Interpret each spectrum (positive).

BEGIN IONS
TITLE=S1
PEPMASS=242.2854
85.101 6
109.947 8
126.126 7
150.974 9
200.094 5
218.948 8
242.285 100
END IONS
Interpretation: Best ion formula, uncertain: C16H36N+. It comes off at 7.1 min.

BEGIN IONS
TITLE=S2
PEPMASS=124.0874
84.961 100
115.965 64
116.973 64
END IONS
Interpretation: Best ion formula, uncertain: C6H10N3+. It comes off at 7.1 min.

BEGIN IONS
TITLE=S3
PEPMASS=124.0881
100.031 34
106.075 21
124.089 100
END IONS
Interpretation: Best ion formula, uncertain: C6H10N3+. This scan alone may not settle the call. It comes off at 7.1 min.

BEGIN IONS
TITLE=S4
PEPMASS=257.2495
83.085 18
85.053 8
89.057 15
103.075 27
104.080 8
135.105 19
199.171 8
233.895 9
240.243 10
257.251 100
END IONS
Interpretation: No confident match or formula. It comes off at 7.3 min.

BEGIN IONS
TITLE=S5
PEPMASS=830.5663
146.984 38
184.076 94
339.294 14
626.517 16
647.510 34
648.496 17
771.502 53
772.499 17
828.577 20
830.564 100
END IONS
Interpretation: Best ion formula, uncertain: C46H82NNaO8P+. It comes off at 7.4 min.
Assigned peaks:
  146.984 C4H4O4P+
  184.076 C12H10NO+
  339.294 C24H37N+•
  647.510 C43H67O4+
  771.502 C43H73NaO8P+ (loss of C3H9N)
  772.499 C43H74NaO8P+•
  830.564 precursor

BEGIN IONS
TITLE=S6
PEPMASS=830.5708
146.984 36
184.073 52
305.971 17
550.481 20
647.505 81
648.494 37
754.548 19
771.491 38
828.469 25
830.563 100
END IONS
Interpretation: Probably PC 38:5, C46H82NO8P, as [M+Na]+. This scan alone may not settle the call. It comes off at 7.4 min.
Assigned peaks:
  146.984 C4H4O4P+
  771.491 C43H73NaO8P+ (loss of C3H9N)

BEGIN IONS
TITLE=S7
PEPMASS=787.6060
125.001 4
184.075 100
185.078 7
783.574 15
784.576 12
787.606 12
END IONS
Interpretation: Ion formula C44H85NO8P+; adduct and structure open. Class: Glycerophospholipids. The selected precursor is its M+1 isotope peak. It comes off at 7.4 min.

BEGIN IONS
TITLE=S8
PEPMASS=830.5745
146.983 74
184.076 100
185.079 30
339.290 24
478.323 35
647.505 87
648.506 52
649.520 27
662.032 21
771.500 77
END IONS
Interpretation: Best ion formula, uncertain: C46H82NNaO8P+. This scan alone may not settle the call. It comes off at 7.4 min.
Assigned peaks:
  146.983 C2H5NaO4P+
  184.076 C12H10NO+
  771.500 C43H73NaO8P+ (loss of C3H9N)

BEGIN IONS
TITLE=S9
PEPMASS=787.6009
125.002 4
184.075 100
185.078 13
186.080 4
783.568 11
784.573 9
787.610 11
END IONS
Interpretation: Best ion formula, uncertain: C44H85NO8P+. The selected precursor is its M+1 isotope peak. It comes off at 7.4 min.

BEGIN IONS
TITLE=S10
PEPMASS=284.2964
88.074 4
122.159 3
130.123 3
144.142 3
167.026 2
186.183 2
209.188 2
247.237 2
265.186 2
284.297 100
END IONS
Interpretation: Best ion formula, uncertain: C18H38NO+. It comes off at 7.5 min.

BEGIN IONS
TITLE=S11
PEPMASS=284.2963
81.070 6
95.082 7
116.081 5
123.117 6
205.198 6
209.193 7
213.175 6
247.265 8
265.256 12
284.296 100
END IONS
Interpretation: Best ion formula, uncertain: C18H38NO+. It comes off at 7.6 min.

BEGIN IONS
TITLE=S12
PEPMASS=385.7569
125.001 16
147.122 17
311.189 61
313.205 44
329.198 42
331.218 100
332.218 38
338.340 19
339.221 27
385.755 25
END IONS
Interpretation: Not annotated. It comes off at 7.6 min.

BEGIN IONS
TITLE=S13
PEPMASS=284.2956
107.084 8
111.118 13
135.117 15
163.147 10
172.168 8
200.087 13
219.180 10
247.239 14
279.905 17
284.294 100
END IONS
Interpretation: Best ion formula, uncertain: C18H38NO+. It comes off at 7.7 min.

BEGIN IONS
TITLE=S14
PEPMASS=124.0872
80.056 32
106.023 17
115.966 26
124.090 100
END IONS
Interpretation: Best ion formula, uncertain: C6H10N3+. It comes off at 7.7 min.

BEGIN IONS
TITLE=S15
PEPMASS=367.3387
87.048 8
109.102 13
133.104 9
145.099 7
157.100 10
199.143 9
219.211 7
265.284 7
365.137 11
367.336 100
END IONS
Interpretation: Ion formula C27H43+; adduct and structure open. This scan alone may not settle the call. It comes off at 7.8 min.

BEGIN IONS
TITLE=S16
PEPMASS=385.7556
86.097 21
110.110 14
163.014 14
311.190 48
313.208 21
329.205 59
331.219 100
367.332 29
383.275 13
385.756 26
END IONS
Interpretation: Small ions: 86.097 C5H12N+. Commonly read as 86.097 (leucine or isoleucine immonium), though other structures fit. It comes off at 7.8 min.

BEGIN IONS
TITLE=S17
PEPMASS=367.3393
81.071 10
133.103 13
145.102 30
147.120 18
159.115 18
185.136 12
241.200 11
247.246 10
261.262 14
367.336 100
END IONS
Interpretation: Ion formula C27H43+; adduct and structure open. This scan alone may not settle the call. It comes off at 7.9 min.

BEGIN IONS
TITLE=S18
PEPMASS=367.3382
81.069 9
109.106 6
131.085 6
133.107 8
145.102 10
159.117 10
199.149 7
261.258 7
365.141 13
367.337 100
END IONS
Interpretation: Ion formula C27H43+; adduct and structure open. This scan alone may not settle the call. It comes off at 7.9 min.

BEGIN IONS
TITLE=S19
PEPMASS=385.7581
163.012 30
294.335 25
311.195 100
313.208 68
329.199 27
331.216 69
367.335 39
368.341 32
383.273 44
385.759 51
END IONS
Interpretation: Not annotated. It comes off at 7.9 min.

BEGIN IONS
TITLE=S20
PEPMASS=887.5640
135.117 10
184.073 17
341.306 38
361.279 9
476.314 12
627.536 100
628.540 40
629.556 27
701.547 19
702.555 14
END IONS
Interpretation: Ion C47H84O13P+, likely [M+H]+ of C47H83O13P; structure open. Class: Glycerophospholipids. It comes off at 7.9 min.
Assigned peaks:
  135.117 C10H15+
  184.073 C9H12O4+•
  341.306 C21H41O3+
  476.314 C28H44O6+•
  627.536 C41H71O4+
  629.556 C41H73O4+
  701.547 C40H78O7P+

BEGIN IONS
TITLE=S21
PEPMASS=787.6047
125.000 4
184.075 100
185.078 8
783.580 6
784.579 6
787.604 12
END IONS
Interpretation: Ion formula C44H85NO8P+; adduct and structure open. The selected precursor is its M+1 isotope peak. It comes off at 7.9 min.

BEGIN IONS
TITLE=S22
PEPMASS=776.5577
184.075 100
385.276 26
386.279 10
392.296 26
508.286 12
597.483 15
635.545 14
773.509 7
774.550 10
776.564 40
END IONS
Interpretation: Best ion formula, uncertain: C45H79NO7P+. It comes off at 7.9 min.
Assigned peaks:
  184.075 C5H15NO4P+
  385.276 C25H37O3+
  508.286 C27H43NO6P+
  635.545 C43H71O3+
  776.564 precursor

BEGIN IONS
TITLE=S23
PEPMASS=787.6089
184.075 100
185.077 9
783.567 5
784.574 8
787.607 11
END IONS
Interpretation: Best ion formula, uncertain: C44H85NO8P+. The selected precursor is its M+1 isotope peak. It comes off at 8.0 min.

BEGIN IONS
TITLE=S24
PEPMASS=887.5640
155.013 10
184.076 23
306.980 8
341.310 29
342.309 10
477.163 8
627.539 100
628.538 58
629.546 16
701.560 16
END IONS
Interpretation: Ion C47H84O13P+, likely [M+H]+ of C47H83O13P; structure open. It comes off at 8.0 min.
Assigned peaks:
  627.539 C41H71O4+
  701.560 C40H77O9+

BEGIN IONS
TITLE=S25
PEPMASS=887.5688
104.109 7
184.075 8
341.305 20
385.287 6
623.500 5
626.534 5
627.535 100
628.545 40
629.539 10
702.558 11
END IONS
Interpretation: Ion C47H84O13P+, likely [M+H]+ of C47H83O13P; structure open. It comes off at 8.0 min.
Assigned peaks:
  341.305 C21H41O3+
  385.287 C22H42O3P+
  623.500 C34H72O7P+
  627.535 C41H71O4+
  628.545 C41H72O4+•

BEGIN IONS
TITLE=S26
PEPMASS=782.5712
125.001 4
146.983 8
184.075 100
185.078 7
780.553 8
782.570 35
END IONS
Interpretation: Best ion formula, uncertain: C44H81NO8P+. Class: Glycerophospholipids. It comes off at 8.0 min.
Assigned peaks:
  125.001 C2H6O4P+
  782.570 precursor

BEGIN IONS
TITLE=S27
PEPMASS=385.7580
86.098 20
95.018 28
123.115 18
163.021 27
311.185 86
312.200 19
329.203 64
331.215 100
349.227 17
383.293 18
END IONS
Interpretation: Small ions: 86.098 C5H12N+. Commonly read as 86.098 (leucine or isoleucine immonium), though other structures fit. It comes off at 8.1 min.

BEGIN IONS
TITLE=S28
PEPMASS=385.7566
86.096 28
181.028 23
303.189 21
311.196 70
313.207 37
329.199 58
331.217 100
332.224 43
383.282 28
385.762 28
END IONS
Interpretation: Small ions: 86.096 C5H12N+. Commonly read as 86.096 (leucine or isoleucine immonium), though other structures fit. It comes off at 8.1 min.

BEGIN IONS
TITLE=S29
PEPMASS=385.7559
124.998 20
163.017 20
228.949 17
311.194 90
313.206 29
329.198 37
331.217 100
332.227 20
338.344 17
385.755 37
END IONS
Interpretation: Unknown. It comes off at 8.1 min.

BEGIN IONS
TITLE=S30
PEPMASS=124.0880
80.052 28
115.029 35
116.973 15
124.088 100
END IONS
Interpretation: Best ion formula, uncertain: C6H10N3+. This scan alone may not settle the call. It comes off at 8.2 min.

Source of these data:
Sample origin: Mus musculus
Mass spectrometer: maXis
Study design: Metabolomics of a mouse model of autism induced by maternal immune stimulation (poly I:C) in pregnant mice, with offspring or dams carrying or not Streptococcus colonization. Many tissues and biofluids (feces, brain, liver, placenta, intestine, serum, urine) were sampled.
Material: fetal brain
Treatment: poly I:C, no Streptococcus
Project: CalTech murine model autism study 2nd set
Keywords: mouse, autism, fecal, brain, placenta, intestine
